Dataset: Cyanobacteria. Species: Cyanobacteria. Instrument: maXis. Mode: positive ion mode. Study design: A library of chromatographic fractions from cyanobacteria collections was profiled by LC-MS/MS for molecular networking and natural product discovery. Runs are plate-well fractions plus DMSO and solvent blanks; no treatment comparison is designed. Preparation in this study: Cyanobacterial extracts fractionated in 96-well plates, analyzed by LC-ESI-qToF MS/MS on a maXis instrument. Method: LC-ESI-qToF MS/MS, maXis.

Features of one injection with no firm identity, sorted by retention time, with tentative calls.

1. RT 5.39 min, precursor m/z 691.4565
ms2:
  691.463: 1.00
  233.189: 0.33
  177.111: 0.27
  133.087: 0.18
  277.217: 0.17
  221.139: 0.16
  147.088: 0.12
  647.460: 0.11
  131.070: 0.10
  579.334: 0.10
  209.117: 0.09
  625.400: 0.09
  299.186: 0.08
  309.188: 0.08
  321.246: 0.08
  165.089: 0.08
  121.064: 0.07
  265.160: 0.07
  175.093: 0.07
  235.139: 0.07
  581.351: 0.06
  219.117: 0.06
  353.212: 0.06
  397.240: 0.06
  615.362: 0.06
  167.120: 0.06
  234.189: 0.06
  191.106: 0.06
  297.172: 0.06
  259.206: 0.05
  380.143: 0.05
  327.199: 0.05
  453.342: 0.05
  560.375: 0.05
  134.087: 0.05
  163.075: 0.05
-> Ion formula probably C36H67O12+. This scan alone may not settle the call.
Candidates for C36H66O12 [M+H]+, with the chance of each: Octoxynol-11, CC(C)(C)CC(C)(C)c1ccc(OCCOCCOCCOCCOCCOCCOCCOCCOCCOCCOCCO)cc1 0.18; CCCCCCCCc1ccc(OCCOCCOCCOCCOCCOCCOCCOCCOCCOCCOCCO)cc1 0.06; other 0.76
Peaks: m/z 121.064 C8H9O+; m/z 131.070 C6H11O3+; m/z 133.087 C6H13O3+; m/z 163.075 C10H11O2+; m/z 165.089 C10H13O2+; m/z 177.111 C8H17O4+; m/z 191.106 C12H15O2+; m/z 209.117 C12H17O3+; m/z 219.117 C17H15+; m/z 221.139 C10H21O5+; m/z 233.189 C16H25O+; m/z 259.206 C18H27O+; m/z 265.160 C19H21O+; m/z 277.217 C18H29O2+; m/z 297.172 C16H25O5+; m/z 299.186 C16H27O5+; m/z 321.246 C20H33O3+; m/z 327.199 C14H31O8+; m/z 353.212 C23H29O3+; m/z 397.240 C18H37O9+; m/z 453.342 C23H49O8+; m/z 579.334 C28H51O12+ (loss of C8H16); m/z 581.351 C28H53O12+ (loss of C8H14); m/z 625.400 C34H57O10+ (loss of C2H10O2); m/z 691.463 precursor

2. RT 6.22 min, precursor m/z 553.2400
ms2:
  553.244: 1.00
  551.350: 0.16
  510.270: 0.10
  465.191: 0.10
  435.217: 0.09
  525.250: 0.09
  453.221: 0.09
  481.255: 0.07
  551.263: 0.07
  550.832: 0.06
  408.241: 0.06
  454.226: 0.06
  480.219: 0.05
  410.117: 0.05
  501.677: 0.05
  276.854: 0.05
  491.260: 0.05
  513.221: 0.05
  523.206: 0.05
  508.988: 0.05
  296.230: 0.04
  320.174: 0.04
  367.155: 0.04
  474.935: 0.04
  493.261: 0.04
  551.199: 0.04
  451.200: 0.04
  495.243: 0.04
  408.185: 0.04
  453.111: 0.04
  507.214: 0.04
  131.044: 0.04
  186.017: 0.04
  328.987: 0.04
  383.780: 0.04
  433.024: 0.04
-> Ion formula probably C29H38NaO9+.

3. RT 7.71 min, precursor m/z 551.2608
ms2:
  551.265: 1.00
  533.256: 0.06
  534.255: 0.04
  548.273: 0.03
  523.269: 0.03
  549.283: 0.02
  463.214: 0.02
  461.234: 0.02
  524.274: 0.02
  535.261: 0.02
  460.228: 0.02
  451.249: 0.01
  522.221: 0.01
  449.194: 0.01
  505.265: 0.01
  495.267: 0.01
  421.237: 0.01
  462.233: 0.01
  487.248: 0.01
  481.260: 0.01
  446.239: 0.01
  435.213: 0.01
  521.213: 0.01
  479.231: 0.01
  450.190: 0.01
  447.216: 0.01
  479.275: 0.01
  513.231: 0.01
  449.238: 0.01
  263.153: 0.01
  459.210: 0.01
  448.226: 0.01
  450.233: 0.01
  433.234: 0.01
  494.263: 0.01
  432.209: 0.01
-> Ion formula probably C30H40NaO8+.
Peaks: m/z 459.210 C27H32NaO5+ (loss of C3H8O3); m/z 487.248 C29H36NaO5+ (loss of CH2O2 + H2O); m/z 495.267 C28H40NaO6+ (loss of C2O2); m/z 521.213 C28H34NaO8+ (loss of C2H6); m/z 523.269 C29H40NaO7+ (loss of CO); m/z 533.256 C30H38NaO7+ (loss of H2O); m/z 551.265 precursor
